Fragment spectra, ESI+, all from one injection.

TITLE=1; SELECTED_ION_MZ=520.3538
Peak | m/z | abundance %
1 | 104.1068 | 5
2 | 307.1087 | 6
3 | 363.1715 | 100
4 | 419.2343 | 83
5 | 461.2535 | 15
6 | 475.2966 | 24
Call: [M+NH4]+ of C30H47O4P; best candidate, uncertain: bis(2,4-ditert-butylphenyl) ethyl phosphate, CCOP(=O)(Oc1ccc(C(C)(C)C)cc1C(C)(C)C)Oc1ccc(C(C)(C)C)cc1C(C)(C)C. Confidence 0.63. Retention time: 19.2 min.
Peak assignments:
475.2966: C28H44O4P+ (loss of C2H7N)
419.2343: C24H36O4P+
363.1715: C20H28O4P+
307.1087: C16H20O4P+
Possible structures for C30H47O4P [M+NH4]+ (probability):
0.63 bis(2,4-ditert-butylphenyl) ethyl phosphate, CCOP(=O)(Oc1ccc(C(C)(C)C)cc1C(C)(C)C)Oc1ccc(C(C)(C)C)cc1C(C)(C)C
0.37 not listed

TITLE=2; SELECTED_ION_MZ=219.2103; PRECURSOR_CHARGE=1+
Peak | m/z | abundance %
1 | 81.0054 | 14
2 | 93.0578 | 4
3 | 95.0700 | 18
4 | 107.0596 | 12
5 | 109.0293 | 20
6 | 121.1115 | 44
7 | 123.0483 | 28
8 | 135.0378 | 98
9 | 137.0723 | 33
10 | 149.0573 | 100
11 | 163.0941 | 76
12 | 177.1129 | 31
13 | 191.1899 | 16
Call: Ion formula C16H27+; adduct and structure open. A better scan would help confirm this. Some main peaks are unassigned, so the spectrum may be mixed. Retention time: 20.7 min.

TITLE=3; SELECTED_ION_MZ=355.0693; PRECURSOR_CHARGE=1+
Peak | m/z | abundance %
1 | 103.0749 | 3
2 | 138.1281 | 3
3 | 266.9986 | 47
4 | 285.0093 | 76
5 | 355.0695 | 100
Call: Likely siloxane background ion. Confidence 0.95. Retention time: 20.4 min.

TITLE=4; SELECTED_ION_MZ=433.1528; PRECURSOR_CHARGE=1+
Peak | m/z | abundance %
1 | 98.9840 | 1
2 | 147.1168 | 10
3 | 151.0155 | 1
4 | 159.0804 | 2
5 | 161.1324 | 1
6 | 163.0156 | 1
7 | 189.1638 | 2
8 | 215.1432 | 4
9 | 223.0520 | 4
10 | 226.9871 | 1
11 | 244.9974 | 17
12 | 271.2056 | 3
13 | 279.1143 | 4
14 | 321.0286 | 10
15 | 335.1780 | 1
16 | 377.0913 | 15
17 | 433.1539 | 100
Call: Neutral losses: C4H8 to 377.0913. Small ions: 161.1324 C12H17+, 147.1168 C11H15+. Ranked ion formulas (unconfirmed): C24H27NaO4P+ (98% of fragment height). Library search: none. Retention time: 20.6 min.

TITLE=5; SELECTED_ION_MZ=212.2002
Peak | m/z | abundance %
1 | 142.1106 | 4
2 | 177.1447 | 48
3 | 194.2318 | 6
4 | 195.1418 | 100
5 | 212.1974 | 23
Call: Ion formula C13H26NO+; adduct and structure open. A better scan would help confirm this. Some main peaks are unassigned, so the spectrum may be mixed. Retention time: 19.8 min.

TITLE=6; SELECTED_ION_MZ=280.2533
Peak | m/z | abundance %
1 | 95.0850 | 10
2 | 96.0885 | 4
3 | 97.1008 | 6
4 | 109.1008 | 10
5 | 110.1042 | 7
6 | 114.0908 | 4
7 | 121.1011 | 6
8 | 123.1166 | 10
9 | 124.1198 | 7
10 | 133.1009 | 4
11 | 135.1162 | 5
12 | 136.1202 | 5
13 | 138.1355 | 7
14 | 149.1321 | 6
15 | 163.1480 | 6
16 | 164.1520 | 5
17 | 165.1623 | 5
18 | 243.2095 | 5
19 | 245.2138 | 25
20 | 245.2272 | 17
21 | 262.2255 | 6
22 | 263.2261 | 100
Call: Neutral losses: NH3 to 263.2261. Formula: undetermined. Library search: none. Retention time: 19.0 min.

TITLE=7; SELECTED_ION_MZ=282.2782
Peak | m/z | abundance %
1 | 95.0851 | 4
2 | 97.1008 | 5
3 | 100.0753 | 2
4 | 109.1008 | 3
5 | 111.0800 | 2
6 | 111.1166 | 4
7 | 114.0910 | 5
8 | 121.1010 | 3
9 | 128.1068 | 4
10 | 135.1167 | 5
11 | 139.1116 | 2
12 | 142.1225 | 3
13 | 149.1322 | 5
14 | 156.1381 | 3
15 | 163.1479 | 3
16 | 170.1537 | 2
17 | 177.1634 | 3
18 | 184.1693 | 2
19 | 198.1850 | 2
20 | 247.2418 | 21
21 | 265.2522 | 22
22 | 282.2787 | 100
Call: Tentatively the lipid FA 18:1 amide (C18H35NO, [M+H]+). Confidence 0.61. Retention time: 18.6 min.
Peak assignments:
282.2787: C18H36NO+ (precursor)
265.2522: C18H33O+ (loss of NH3)
247.2418: C18H31+ (loss of H2O + NH3)
198.1850: C12H24NO+ (loss of C6H12)
184.1693: C11H22NO+ (loss of C7H14)
170.1537: C10H20NO+
156.1381: C9H18NO+
149.1322: C11H17+
142.1225: C8H16NO+
139.1116: C9H15O+
135.1167: C10H15+
128.1068: C7H14NO+
121.1010: C9H13+
114.0910: C6H12NO+
111.1166: C8H15+
111.0800: C7H11O+
109.1008: C8H13+
100.0753: C5H10NO+
97.1008: C7H13+
95.0851: C7H11+

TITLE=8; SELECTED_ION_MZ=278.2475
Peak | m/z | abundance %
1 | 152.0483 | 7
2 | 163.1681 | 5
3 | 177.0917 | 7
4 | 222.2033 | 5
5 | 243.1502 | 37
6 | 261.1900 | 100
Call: Ion formula C18H32NO+; adduct and structure open. A better scan would help confirm this. Some main peaks are unassigned, so the spectrum may be mixed. Retention time: 17.9 min.

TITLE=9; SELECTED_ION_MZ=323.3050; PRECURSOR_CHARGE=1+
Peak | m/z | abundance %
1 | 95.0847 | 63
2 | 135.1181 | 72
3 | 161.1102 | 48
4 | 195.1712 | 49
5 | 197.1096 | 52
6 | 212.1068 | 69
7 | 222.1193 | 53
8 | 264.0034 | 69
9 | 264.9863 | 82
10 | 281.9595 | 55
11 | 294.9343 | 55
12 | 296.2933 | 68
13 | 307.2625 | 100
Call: Ion formula C20H39N2O+; adduct and structure open. A better scan would help confirm this. Some main peaks are unassigned, so the spectrum may be mixed. Retention time: 19.4 min.

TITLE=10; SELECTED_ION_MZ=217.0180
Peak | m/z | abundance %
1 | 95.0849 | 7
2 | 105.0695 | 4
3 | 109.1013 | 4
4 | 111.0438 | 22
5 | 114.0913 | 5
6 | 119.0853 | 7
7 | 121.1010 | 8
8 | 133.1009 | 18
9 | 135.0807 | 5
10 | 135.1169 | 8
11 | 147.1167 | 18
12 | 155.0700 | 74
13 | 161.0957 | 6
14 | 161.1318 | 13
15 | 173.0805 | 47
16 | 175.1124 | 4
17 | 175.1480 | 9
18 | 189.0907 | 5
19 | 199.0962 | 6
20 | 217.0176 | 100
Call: Small ions: 111.0438 C6H7O2+. Formula: undetermined. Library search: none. Retention time: 18.8 min.

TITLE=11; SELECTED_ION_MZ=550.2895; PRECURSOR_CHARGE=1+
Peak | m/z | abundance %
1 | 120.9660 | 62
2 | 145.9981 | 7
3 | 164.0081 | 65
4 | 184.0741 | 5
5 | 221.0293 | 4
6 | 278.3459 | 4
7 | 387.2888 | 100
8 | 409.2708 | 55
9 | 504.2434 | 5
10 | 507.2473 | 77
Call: Likely the lipid LPE 22:5 (C27H46NO7P, [M+Na]+). Confidence 0.81. Retention time: 17.3 min.
Peak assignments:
507.2473: C25H41NaO7P+ (loss of C2H5N)
387.2888: C25H39O3+
164.0081: C2H8NNaO4P+
145.9981: C2H6NNaO3P+

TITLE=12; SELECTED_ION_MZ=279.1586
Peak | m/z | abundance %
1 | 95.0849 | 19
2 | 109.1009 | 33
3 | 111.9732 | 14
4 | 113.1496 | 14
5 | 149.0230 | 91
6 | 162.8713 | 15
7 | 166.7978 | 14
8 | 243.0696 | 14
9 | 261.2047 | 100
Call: Ion C16H23O4+, likely [M+H]+ of C16H22O4; structure open. Retention time: 16.8 min.

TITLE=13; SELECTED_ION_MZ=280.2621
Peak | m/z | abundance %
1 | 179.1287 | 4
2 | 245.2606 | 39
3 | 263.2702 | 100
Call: Tentative composition C18H34NO+. A better scan would help confirm this. Some main peaks are unassigned, so the spectrum may be mixed. Retention time: 20.2 min.

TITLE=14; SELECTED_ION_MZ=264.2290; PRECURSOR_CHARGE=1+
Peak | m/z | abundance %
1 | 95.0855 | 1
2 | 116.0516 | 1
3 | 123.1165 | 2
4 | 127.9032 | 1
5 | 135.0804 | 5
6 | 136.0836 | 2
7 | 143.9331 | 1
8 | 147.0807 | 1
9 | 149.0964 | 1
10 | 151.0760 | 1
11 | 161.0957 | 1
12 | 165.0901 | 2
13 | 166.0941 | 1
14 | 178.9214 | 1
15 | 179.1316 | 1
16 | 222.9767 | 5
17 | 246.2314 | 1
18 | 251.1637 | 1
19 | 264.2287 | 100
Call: Formula: undetermined. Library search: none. Retention time: 20.2 min.

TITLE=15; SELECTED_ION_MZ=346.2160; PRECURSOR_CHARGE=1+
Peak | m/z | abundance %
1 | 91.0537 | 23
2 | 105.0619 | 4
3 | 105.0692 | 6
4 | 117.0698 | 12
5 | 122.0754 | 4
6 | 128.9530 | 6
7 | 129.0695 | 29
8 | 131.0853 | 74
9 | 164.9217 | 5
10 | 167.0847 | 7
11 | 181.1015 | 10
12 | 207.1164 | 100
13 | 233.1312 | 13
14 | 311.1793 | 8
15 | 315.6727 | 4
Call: Tentative composition C24H28NO+. Confidence 0.82. Retention time: 16.7 min.
Peak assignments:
311.1793: C24H23+ (loss of H2O + NH3)
233.1312: C18H17+
207.1164: C16H15+
181.1015: C14H13+
167.0847: C13H11+
131.0853: C10H11+
129.0695: C10H9+
117.0698: C9H9+
105.0692: C8H9+
91.0537: C7H7+

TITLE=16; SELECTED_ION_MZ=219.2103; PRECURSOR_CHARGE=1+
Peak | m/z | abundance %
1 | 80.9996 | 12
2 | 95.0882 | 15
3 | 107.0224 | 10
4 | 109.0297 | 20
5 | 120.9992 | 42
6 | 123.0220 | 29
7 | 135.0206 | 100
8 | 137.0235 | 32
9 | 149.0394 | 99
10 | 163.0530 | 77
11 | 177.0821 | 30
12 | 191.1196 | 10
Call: Ion formula C16H27+; adduct and structure open. A better scan would help confirm this. Some main peaks are unassigned, so the spectrum may be mixed. Retention time: 19.6 min.

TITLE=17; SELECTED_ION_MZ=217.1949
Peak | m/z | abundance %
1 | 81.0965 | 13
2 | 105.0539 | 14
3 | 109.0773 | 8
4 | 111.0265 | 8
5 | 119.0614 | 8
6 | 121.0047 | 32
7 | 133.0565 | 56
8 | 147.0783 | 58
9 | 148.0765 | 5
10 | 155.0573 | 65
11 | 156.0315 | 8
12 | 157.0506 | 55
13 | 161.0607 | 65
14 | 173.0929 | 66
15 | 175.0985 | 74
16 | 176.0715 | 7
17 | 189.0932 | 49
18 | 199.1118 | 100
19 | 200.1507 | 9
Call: Ion formula C16H25+; adduct and structure open. A better scan would help confirm this. Some main peaks are unassigned, so the spectrum may be mixed. Retention time: 17.5 min.

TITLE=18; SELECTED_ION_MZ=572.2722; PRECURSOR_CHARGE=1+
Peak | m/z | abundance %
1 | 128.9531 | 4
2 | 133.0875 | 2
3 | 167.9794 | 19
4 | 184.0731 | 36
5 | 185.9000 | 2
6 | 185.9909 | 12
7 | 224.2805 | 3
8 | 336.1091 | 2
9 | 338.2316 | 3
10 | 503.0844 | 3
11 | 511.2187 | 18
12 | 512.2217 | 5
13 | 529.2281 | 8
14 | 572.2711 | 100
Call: Ranked ion formulas (unconfirmed): C31H39N3NaO6+ (69% of fragment height). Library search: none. Retention time: 17.4 min.

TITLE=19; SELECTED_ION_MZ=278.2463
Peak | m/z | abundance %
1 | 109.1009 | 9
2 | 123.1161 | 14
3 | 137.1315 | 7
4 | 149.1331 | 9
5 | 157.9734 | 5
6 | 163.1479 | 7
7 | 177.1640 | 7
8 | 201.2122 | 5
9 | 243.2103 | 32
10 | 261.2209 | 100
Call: Neutral losses: NH3 to 261.2209, H2O + NH3 to 243.2103. Ranked ion formulas (unconfirmed): C18H32NO+ (77% of fragment height). If right, neutral C18H31NO, [M+H]+. Under C18H32NO+: main product ions: 261.2209 C18H29O+, 243.2103 C18H27+, 177.1640 C13H21+, 163.1479 C12H19+, 149.1331 C11H17+, 137.1315 C10H17+, 123.1161 C9H15+, 109.1009 C8H13+. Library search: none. Retention time: 20.0 min.

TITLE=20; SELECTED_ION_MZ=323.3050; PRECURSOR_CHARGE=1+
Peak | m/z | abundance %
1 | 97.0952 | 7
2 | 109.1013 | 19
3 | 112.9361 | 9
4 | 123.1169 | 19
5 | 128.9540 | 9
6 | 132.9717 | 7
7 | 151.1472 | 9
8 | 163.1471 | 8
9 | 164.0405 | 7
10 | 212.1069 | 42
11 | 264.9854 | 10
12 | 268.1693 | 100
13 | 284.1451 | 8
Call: Tentative composition C20H39N2O+. A better scan would help confirm this. Retention time: 18.2 min.

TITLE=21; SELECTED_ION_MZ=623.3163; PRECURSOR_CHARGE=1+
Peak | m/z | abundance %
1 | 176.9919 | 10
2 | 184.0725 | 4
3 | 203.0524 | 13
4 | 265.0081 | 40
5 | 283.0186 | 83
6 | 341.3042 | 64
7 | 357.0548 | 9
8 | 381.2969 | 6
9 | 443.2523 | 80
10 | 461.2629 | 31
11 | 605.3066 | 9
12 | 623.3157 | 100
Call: Likely the lipid LPI 18:0 (C27H53O12P, [M+Na]+). Confidence 0.74. Retention time: 19.8 min.
Peak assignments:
623.3157: C27H53NaO12P+ (precursor)
605.3066: C27H51NaO11P+ (loss of H2O)
461.2629: C21H43NaO7P+
443.2523: C21H41NaO6P+
381.2969: C21H42NaO4+
357.0548: C9H19NaO11P+
341.3042: C21H41O3+
283.0186: C6H13NaO9P+
265.0081: C6H11NaO8P+
203.0524: C6H12NaO6+
176.9919: C3H7NaO5P+

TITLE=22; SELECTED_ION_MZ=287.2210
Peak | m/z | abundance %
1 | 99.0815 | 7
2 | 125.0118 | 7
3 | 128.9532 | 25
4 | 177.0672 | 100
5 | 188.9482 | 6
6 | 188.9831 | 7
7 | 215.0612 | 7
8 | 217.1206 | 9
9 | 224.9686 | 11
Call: Tentative composition C16H31O4+. A better scan would help confirm this. Retention time: 17.5 min.

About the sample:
Source: Homo sapiens
Mass spectrometer: LTQ Orbitrap Velos
This injection: method: lipidomics, positive mode; material: Calu-3 2B4 cells; treatment: MERS-CoV expressing RFP infection; time: 7 hours
Title: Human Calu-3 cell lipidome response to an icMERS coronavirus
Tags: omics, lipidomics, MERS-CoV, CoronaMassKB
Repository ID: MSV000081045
